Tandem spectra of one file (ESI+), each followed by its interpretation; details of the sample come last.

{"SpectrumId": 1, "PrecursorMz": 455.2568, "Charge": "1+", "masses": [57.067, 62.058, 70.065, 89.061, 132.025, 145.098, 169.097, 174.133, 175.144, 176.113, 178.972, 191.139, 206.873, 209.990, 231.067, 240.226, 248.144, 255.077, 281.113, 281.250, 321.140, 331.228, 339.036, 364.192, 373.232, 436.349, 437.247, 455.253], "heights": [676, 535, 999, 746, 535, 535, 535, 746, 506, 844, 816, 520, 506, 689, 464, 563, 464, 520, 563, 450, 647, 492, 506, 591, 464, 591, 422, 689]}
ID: Losses from the precursor: H2O to 437.247, C3H9NO2 to 364.192. By mass alone: 70.065 C4H8N+, 62.058 C2H8NO+. No formula scored well. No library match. Retention 11.2 min. Collision energy 20.

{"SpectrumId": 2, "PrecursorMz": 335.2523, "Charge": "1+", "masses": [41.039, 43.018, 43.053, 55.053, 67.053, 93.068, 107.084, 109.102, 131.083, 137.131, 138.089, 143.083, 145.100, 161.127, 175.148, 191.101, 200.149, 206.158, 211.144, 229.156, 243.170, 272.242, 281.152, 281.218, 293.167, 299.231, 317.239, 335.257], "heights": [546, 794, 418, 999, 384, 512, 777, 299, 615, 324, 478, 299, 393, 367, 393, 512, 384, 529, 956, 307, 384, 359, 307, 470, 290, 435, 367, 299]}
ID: Ion formula probably C21H35O3+. This scan alone may not settle the call. Retention 11.1 min. Collision energy 20.

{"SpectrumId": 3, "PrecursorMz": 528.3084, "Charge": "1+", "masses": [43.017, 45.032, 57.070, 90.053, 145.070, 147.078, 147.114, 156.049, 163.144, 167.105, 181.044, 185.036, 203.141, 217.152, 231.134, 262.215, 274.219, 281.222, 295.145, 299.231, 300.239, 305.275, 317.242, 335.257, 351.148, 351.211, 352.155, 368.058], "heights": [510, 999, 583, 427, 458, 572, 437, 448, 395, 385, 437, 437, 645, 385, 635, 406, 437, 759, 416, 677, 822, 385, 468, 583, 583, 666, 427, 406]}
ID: By mass alone: 90.053 C3H8NO2+, 57.070 C4H9+, 45.032 C2H5O+, 43.017 C2H3O+. No formula scored well. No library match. Retention 11.1 min. Collision energy 20.

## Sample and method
Organism or sample type: Homo sapiens
Mass spectrometer: Bruker TIMS tof MS
Run details: extract: untreated raw urine; material: urine; sample source: Urine; factor: Metabolite peak Area; chromatography: Reversed phase; Bruker Intensity Solo 1.8 C18-2 (2.1 × 100 mm 1.8 μm 90 Å)
Data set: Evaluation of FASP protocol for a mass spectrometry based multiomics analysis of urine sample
